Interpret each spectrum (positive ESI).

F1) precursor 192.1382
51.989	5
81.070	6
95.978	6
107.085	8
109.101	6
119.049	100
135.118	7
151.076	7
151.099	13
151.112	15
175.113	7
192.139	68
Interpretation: Tentatively DEET, CCN(CC)C(=O)c1cccc(C)c1 or a related isomer (C12H17NO, [M+H]+). Retention 645 s.
Candidates for C12H17NO [M+H]+, with the chance of each: DEET, CCN(CC)C(=O)c1cccc(C)c1, p=33% | 4-methyl-N-(2-methylpropyl)benzamide, Cc1ccc(C(=O)NCC(C)C)cc1, p=10% | N,N-diethyl-4-methylbenzamide, CCN(CC)C(=O)c1ccc(C)cc1, p=8% | none of these, p=49%
Peak formulas, by exact mass: 81.070 C6H9+ loss of C6H9NO | 107.085 C8H11+ loss of C4H7NO | 109.101 C8H13+ loss of C4H5NO | 119.049 C8H7O+ loss of C4H11N | 135.118 C10H15+ loss of C2H3NO | 151.099 C9H13NO+• | 151.112 C10H15O+ loss of C2H3N | 175.113 C12H15O+ loss of NH3 | 192.139 precursor

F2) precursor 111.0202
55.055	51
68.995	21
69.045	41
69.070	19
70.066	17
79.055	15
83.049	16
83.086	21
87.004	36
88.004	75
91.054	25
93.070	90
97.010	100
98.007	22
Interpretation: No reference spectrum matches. No confident formula. Retention 647 s.

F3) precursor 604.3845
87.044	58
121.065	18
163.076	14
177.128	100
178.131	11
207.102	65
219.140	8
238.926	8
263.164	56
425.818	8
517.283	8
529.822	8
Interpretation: [M+NH4]+ of C34H50O8, probably Cc1cc(CCC(=O)OCCOCCOCCOC(=O)CCc2cc(C)c(O)c(C(C)(C)C)c2)cc(C(C)(C)C)c1O. Likely class: Benzene and substituted derivatives. Retention 653 s.
Candidates for C34H50O8 [M+NH4]+, with the chance of each: Cc1cc(CCC(=O)OCCOCCOCCOC(=O)CCc2cc(C)c(O)c(C(C)(C)C)c2)cc(C(C)(C)C)c1O, p=72% | none of these, p=28%
Peak formulas, by exact mass: 87.044 C4H7O2+ | 121.065 C8H9O+ | 163.076 C10H11O2+ | 177.128 C12H17O+ | 207.102 C12H15O3+ | 263.164 C16H23O3+

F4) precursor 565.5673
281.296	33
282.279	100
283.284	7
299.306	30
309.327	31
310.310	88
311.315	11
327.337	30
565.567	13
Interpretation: Likely N-[2-(hexadecanoylamino)ethyl]octadecanamide, CCCCCCCCCCCCCCCCCC(=O)NCCNC(=O)CCCCCCCCCCCCCCC or a close isomer (C36H72N2O2, [M+H]+). Likely class: Fatty Acyls. Retention 653 s.
Candidates for C36H72N2O2 [M+H]+, with the chance of each: N-[2-(hexadecanoylamino)ethyl]octadecanamide, CCCCCCCCCCCCCCCCCC(=O)NCCNC(=O)CCCCCCCCCCCCCCC, p=73% | none of these, p=27%
Peak formulas, by exact mass: 281.296 C18H37N2+ | 282.279 C18H36NO+ | 299.306 C18H39N2O+ | 309.327 C20H41N2+ | 310.310 C20H40NO+ | 327.337 C20H43N2O+ | 565.567 precursor

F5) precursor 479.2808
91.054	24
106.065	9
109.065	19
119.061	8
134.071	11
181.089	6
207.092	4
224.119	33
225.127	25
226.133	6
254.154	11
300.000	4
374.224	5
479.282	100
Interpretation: Ion C31H35N4O+, likely [M+H]+ of C31H34N4O; structure open. Retention 654 s.
Peak formulas, by exact mass: 91.054 C7H7+ | 106.065 C7H8N+ | 109.065 C7H9O+ | 119.061 C7H7N2+ | 134.071 C7H8N3+ | 181.089 C13H11N+• | 207.092 C14H11N2+ | 224.119 C14H14N3+ | 225.127 C16H17O+ | 254.154 C17H20NO+ | 374.224 C24H28N3O+ loss of C7H7N | 479.282 precursor

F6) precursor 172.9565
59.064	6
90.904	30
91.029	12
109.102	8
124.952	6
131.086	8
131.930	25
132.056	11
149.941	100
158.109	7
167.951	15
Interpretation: Likely inorganic or metal-containing ion. Retention 657 s.

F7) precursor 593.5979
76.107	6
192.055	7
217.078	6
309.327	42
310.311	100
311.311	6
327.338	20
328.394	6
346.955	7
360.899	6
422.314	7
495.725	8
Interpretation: Tentative composition C38H77N2O2+. This spectrum alone may not be enough to confirm it. Retention 657 s.
Candidates for C38H76N2O2 [M+H]+, with the chance of each: CCCCCCCCCCCCCCCCCC(=O)NCCNC(=O)CCCCCCCCCCCCCCCCC, p=41% | none of these, p=59%
Peak formulas, by exact mass: 309.327 C20H41N2+ | 310.311 C20H40NO+ | 327.338 C20H43N2O+

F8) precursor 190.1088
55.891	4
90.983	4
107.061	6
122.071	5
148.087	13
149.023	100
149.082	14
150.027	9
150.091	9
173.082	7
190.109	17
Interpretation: Tentative composition C9H12N5+. This ion alone may not settle the call. Some main peaks are unassigned, so the spectrum may be mixed. Retention 658 s.

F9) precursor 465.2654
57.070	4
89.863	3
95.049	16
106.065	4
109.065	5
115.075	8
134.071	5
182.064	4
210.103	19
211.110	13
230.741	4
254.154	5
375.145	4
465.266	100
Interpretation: Ion formula C30H33N4O+; adduct and structure open. This scan alone may not settle the call. Retention 659 s.
Peak formulas, by exact mass: 57.070 C4H9+ | 95.049 C6H7O+ | 106.065 C7H8N+ | 109.065 C7H9O+ | 134.071 C7H8N3+ | 210.103 C13H12N3+ | 211.110 C13H13N3+• | 254.154 C17H20NO+ | 465.266 precursor

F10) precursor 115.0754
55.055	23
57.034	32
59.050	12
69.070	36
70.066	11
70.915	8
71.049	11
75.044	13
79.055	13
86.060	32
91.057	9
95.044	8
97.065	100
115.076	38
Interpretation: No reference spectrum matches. No confident formula. Neutral losses: H2O to 97.065, 2 H2O to 79.055, CH2O2 to 69.070, C2H4O2 to 55.055. Fragments with one fitting formula: 97.065 C6H9O+, 86.060 C4H8NO+, 75.044 C3H7O2+, 71.049 C4H7O+, 70.066 C4H8N+, 69.070 C5H9+, 59.050 C3H7O+, 57.034 C3H5O+, 55.055 C4H7+. Retention 668 s.

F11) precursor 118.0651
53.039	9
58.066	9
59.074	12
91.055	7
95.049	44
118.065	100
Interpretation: Ion formula C8H8N+; adduct and structure open. Retention 675 s.

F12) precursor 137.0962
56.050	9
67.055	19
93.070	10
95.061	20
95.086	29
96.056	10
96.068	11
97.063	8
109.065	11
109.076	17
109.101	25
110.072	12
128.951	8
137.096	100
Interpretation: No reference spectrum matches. No confident formula. Neutral losses: CO to 109.101, C2H4 to 109.065, C2H2O to 95.086. Fragments with one fitting formula: 110.072 C5H8N3+, 109.101 C8H13+, 109.076 C6H9N2+, 109.065 C7H9O+, 96.056 C4H6N3+, 95.086 C7H11+, 95.061 C5H7N2+, 93.070 C7H9+, 67.055 C5H7+. Possible markers: 110.072 (histidine immonium). Retention 682 s.

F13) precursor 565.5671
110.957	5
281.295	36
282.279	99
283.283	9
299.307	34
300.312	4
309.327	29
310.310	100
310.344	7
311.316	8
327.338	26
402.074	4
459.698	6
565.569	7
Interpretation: Likely N-[2-(hexadecanoylamino)ethyl]octadecanamide, CCCCCCCCCCCCCCCCCC(=O)NCCNC(=O)CCCCCCCCCCCCCCC or a close isomer (C36H72N2O2, [M+H]+). Likely class: Fatty Acyls. Retention 684 s.
Candidates for C36H72N2O2 [M+H]+, with the chance of each: N-[2-(hexadecanoylamino)ethyl]octadecanamide, CCCCCCCCCCCCCCCCCC(=O)NCCNC(=O)CCCCCCCCCCCCCCC, p=73% | none of these, p=27%
Peak formulas, by exact mass: 281.295 C18H37N2+ | 282.279 C18H36NO+ | 299.307 C18H39N2O+ | 309.327 C20H41N2+ | 310.310 C20H40NO+ | 327.338 C20H43N2O+ | 565.569 precursor

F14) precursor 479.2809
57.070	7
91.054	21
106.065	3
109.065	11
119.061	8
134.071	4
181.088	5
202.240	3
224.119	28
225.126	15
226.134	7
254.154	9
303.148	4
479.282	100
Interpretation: Ion C31H35N4O+, likely [M+H]+ of C31H34N4O; structure open. Retention 684 s.
Peak formulas, by exact mass: 57.070 C4H9+ | 91.054 C7H7+ | 106.065 C7H8N+ | 109.065 C7H9O+ | 119.061 C7H7N2+ | 134.071 C7H8N3+ | 181.088 C13H11N+• | 224.119 C14H14N3+ | 225.126 C14H15N3+• | 226.134 C14H16N3+ | 254.154 C17H20NO+ | 479.282 precursor

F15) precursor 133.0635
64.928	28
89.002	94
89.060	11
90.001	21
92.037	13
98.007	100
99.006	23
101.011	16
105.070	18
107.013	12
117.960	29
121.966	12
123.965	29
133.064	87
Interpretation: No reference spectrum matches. No confident formula. Fragments with one fitting formula: 105.070 C8H9+. Retention 686 s.

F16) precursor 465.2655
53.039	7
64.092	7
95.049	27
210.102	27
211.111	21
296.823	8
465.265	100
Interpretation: Ion C30H33N4O+, likely [M+H]+ of C30H32N4O; structure open. Retention 689 s.
Peak formulas, by exact mass: 53.039 C4H5+ | 95.049 C6H7O+ | 210.102 C13H12N3+ | 211.111 C13H13N3+• | 465.265 precursor

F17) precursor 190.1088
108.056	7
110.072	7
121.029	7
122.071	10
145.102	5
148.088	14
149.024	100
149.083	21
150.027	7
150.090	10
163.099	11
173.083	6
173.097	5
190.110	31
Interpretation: Ion formula C9H12N5+; adduct and structure open. This ion alone may not settle the call. Some main peaks are unassigned, so the spectrum may be mixed. Retention 690 s.

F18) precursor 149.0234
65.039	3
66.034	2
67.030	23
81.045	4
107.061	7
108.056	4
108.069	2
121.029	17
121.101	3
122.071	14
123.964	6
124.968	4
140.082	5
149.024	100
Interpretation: Tentative composition C8H5O3+. Retention 698 s.

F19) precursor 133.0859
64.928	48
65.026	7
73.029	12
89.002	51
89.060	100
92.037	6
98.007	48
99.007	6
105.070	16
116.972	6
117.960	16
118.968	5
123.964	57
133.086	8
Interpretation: Ion C6H13O3+, likely [M+H]+ of C6H12O3; structure open. Some main peaks are unassigned, so the spectrum may be mixed. Retention 702 s.

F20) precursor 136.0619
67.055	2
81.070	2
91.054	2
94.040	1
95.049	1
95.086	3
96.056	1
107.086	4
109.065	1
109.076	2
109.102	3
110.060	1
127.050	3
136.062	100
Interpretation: Tentative composition C5H6N5+. Retention 704 s.

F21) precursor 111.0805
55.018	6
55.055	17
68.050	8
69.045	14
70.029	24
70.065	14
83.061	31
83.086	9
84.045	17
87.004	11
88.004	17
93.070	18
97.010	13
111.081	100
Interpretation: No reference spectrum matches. No confident formula. Neutral losses: H2O to 93.070, CO to 83.086, C4H8 to 55.018. Fragments with one fitting formula: 93.070 C7H9+, 83.086 C6H11+, 83.061 C4H7N2+, 70.065 C4H8N+, 69.045 C3H5N2+, 68.050 C4H6N+, 55.055 C4H7+, 55.018 C3H3O+. Possible markers: 70.065 (proline immonium). Retention 705 s.

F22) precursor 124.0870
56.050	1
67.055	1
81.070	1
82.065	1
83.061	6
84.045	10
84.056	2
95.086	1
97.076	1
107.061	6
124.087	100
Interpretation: Ion formula C6H10N3+; adduct and structure open. Likely class: Diazines. Retention 706 s.
Peak formulas, by exact mass: 56.050 C3H6N+ loss of C3H4N2 | 67.055 C5H7+ loss of CH3N3 | 82.065 C5H8N+ loss of CH2N2 | 83.061 C4H7N2+ loss of C2H3N | 84.056 C3H6N3+ loss of C3H4 | 97.076 C5H9N2+ loss of HCN | 107.061 C6H7N2+ loss of NH3 | 124.087 precursor

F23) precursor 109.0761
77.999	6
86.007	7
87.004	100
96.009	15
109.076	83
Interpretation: Ion formula C6H9N2+; adduct and structure open. May be an in-source fragment. Some main peaks are unassigned, so the spectrum may be mixed. Retention 708 s.

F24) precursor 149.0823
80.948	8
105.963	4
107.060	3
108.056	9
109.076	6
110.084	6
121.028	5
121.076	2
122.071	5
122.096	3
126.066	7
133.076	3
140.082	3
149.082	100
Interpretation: Ion formula C7H9N4+; adduct and structure open. Retention 708 s.

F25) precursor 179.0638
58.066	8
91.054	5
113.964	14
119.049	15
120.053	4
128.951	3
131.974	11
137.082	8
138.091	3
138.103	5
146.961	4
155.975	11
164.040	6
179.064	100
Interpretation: Tentative composition C9H11N2S+. This spectrum alone may not be enough to confirm it. Retention 709 s.

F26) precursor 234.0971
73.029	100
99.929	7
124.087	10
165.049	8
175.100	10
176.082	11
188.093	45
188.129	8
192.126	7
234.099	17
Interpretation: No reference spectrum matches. Ranked ion formulas (unconfirmed): C9H16NO6+ 0.87. Top candidate: [M+H]+ of C9H15NO6. Assuming C9H16NO6+: assigned ions: 188.093 C8H14NO4+, 73.029 C3H5O2+. Neutral losses: CH2O2 to 188.093. Retention 709 s.

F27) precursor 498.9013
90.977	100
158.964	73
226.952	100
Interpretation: Likely salt cluster ion: C7H3O10F6Na6+. Retention 710 s.

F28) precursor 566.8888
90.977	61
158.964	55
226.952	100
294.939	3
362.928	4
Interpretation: Likely inorganic or metal-containing ion. Retention 711 s.

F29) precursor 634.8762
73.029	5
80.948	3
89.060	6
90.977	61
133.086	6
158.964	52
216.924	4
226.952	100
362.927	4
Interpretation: Likely inorganic or metal-containing ion. Retention 711 s.

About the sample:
MS platform: Q Exactive
Run type: medium control
Title: Cheese culture extracts 20190516
